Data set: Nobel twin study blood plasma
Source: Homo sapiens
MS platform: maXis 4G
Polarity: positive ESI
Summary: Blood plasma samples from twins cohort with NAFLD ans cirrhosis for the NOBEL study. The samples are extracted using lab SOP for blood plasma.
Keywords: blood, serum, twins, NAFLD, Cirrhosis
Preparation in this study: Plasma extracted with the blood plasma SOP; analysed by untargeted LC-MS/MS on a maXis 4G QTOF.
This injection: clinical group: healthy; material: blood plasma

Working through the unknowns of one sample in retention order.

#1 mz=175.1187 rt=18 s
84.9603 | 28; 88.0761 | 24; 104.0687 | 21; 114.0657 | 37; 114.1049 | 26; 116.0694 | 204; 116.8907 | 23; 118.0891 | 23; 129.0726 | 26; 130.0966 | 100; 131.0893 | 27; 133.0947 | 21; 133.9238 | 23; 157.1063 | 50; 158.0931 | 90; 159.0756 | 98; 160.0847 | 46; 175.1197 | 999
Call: Main product ions: 158.0931 C6H12N3O2+, 130.0966 C5H12N3O+, 114.0657 C4H8N3O+, 88.0761 C4H10NO+. [M+H]+ of C6H14N4O2; a weak lead is Arginine, NC(N)=NCCCC(N)C(=O)O or something close to it. (p = 0.57).
Ranked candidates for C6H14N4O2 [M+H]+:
Arginine, NC(N)=NCCCC(N)C(=O)O, p=34%
3-amino-5-(diaminomethylideneamino)pentanoic acid, N=C(N)NCCC(N)CC(=O)O, p=5%
not listed, p=61%

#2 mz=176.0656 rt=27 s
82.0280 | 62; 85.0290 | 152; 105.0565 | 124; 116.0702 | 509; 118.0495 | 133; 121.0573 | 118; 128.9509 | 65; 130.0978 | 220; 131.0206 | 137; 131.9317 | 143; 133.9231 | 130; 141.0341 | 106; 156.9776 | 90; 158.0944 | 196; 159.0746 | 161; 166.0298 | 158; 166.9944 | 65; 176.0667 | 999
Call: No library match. No formula scored well. Fragments with one fitting formula: 118.0495 C4H8NO3+.

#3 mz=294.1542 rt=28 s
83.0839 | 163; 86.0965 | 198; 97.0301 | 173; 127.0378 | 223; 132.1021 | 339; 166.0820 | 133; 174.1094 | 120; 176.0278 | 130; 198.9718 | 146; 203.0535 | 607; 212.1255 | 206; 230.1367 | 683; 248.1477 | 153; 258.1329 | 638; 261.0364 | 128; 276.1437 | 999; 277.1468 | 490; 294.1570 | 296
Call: Fragment formulas: 276.1437 C12H22NO6+, 258.1329 C12H20NO5+, 132.1021 C6H14NO2+. The ion is C12H24NO7+.

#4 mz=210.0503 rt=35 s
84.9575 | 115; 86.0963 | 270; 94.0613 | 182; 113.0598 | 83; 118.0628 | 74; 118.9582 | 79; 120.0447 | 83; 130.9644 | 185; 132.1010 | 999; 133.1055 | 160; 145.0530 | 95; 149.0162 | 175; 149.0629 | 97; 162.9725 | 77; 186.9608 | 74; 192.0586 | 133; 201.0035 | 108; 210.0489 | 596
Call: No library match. No formula scored well.

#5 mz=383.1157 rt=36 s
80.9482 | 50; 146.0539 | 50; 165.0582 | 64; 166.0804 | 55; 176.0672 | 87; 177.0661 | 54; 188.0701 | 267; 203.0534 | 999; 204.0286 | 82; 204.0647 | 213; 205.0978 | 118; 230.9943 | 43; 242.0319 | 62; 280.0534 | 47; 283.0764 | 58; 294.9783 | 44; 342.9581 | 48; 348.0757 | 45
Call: The ion is C12H24NaO12+. A better scan would help confirm this.

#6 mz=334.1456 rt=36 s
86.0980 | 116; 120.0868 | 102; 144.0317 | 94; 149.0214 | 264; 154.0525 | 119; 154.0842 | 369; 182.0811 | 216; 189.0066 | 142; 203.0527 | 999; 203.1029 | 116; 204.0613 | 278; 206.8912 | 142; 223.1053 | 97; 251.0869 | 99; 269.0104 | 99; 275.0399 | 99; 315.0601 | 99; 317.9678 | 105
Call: Tentative composition C18H24NO3S+. A better scan would help confirm this.

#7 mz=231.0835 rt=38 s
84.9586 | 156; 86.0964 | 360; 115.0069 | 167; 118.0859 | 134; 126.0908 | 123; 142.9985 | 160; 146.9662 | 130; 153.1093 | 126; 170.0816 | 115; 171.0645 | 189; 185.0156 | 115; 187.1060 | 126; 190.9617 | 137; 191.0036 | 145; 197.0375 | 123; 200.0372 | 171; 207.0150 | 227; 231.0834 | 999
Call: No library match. No formula scored well. Fragments with one fitting formula: 126.0908 C7H12NO+.

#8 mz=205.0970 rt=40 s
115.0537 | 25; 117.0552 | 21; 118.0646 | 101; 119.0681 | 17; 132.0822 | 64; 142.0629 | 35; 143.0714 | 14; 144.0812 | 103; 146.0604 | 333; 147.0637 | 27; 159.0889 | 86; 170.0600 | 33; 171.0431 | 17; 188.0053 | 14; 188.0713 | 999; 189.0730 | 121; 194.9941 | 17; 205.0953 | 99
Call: Likely Tryptophan, NC(Cc1c[nH]c2ccccc12)C(=O)O (C11H12N2O2, [M+H]+). Likely class: Indoles and derivatives. A better scan would help confirm this. (p = 0.87).
Ranked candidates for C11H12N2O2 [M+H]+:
Tryptophan, NC(Cc1c[nH]c2ccccc12)C(=O)O, p=87%
not listed, p=13%

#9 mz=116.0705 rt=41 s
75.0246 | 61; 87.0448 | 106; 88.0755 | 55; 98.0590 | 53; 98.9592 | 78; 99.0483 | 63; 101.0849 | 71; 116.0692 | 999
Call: Main product ions: 98.0590 C5H8NO+, 88.0755 C4H10NO+, 87.0448 C4H7O2+. The ion is C5H10NO2+.

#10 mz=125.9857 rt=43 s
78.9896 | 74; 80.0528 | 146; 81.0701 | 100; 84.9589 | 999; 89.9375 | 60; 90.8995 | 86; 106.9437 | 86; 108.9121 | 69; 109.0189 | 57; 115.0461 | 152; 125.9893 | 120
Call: Reads as inorganic or metal-containing ion. A better scan would help confirm this. (p = 0.73)

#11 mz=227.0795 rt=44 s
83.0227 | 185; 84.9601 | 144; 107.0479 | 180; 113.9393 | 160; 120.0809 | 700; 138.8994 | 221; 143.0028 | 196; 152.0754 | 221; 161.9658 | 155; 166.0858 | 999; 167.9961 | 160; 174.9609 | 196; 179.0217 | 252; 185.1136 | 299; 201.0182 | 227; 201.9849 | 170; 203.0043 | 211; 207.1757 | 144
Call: Tentative composition C11H12N2NaO2+. This ion alone may not settle the call. Much of the strong signal is not assigned to this ion.

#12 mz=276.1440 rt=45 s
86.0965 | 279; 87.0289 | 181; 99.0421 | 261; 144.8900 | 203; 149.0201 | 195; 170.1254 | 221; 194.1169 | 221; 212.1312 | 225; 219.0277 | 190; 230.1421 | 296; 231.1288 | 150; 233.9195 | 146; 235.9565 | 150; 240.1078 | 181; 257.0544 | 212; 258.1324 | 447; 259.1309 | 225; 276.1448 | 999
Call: Assigned ions: 258.1324 C12H20NO5+, 194.1169 C11H16NO2+, 86.0965 C5H12N+. The ion is C12H22NO6+. Much of the strong signal is not assigned to this ion.

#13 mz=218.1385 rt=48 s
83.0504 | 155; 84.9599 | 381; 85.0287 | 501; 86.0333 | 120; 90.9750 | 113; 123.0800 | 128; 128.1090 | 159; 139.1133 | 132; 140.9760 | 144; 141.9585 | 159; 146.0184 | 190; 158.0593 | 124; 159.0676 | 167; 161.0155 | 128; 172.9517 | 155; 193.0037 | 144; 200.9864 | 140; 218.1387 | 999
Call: Assigned ions: 123.0800 C8H11O+, 85.0287 C4H5O2+. The ion is C10H20NO4+. Much of the strong signal is not assigned to this ion.

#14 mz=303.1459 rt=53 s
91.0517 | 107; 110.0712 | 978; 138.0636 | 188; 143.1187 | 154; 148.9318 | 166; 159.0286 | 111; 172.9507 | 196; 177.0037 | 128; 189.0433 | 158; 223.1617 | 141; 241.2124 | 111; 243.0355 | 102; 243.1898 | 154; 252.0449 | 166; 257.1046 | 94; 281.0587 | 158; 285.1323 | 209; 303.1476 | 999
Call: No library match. No formula scored well. Fragments with one fitting formula: 110.0712 C5H8N3+. Often a marker: 110.0712 (histidine immonium); isomers are possible.

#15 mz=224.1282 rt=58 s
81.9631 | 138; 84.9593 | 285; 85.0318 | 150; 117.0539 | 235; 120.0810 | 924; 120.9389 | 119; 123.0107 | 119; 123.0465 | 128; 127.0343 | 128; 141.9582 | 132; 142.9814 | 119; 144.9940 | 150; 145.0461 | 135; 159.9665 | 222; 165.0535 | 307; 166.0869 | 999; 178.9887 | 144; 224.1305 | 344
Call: Peaks explained: 166.0869 C9H12NO2+, 165.0535 C9H9O3+, 120.0810 C8H10N+. Tentative composition C12H18NO3+.

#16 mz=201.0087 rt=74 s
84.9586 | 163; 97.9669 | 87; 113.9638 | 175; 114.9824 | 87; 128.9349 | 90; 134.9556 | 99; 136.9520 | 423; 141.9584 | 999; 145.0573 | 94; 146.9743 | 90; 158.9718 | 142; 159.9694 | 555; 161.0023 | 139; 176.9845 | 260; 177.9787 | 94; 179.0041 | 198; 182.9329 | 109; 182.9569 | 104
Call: Reads as inorganic or metal-containing ion. (p = 0.65)

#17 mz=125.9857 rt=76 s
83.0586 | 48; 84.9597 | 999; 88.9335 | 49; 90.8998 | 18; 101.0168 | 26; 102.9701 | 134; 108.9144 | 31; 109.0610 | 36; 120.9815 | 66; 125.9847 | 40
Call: Likely calcium adduct ion: CaC3H4NO2+. (p = 0.65)

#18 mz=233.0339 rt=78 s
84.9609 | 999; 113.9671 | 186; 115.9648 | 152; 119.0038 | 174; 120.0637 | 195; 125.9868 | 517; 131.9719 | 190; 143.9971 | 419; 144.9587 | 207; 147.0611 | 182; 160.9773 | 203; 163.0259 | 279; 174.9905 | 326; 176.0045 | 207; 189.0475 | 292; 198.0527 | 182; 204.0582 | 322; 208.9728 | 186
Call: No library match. No formula scored well.

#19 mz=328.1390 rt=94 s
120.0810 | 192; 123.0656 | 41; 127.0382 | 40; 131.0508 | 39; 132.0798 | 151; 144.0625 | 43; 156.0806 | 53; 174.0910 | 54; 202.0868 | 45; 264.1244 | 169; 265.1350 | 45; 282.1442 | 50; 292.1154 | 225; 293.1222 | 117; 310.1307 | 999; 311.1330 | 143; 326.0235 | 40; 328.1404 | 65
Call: The ion is C15H22NO7+. A better scan would help confirm this.

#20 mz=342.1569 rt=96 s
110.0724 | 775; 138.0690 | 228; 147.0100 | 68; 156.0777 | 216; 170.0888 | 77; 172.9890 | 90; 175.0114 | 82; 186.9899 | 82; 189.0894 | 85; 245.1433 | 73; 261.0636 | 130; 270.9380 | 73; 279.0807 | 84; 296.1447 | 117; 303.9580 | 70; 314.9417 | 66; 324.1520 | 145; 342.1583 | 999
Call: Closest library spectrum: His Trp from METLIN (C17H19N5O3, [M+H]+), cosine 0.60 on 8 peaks; too weak to name it. No formula scored well.

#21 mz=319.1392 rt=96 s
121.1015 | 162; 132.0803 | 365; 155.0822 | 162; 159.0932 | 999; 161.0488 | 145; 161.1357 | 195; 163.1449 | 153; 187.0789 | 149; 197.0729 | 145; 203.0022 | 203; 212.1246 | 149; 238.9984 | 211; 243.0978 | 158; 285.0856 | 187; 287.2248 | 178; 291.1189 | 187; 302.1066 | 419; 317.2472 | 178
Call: Tentative composition C15H19N4O4+. A better scan would help confirm this. Much of the strong signal is not assigned to this ion.

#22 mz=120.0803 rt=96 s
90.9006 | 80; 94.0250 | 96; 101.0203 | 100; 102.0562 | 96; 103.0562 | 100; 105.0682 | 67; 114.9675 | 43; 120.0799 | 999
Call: Tentative composition C8H10N+. A better scan would help confirm this.

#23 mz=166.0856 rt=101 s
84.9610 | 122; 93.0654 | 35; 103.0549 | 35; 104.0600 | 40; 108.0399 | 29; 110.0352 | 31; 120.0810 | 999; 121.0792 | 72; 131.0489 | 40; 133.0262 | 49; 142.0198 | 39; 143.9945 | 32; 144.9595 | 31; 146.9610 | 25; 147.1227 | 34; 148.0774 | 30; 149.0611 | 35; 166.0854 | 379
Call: [M+H]+ of C9H11NO2; best candidate, uncertain: Phenylalanine, NC(Cc1ccccc1)C(=O)O. A better scan would help confirm this. (p = 0.52).
Ranked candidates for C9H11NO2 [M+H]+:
Phenylalanine, NC(Cc1ccccc1)C(=O)O, p=52%
not listed, p=48%

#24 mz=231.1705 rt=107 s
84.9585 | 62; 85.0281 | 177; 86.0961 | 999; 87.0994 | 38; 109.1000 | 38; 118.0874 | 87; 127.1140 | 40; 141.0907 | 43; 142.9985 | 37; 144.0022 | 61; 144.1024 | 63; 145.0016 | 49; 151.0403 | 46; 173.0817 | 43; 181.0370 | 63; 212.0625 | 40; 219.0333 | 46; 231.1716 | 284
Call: Assigned ions: 144.1024 C7H14NO2+, 141.0907 C8H13O2+, 86.0961 C5H12N+, 85.0281 C4H5O2+. Likely formula C11H22N2O3 ([M+H]+, ion C11H23N2O3+). Likely class: Carboxylic acids and derivatives. (p = 0.89)

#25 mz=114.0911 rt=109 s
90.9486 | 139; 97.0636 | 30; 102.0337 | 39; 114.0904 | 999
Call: The ion is C6H12NO+. A better scan would help confirm this.
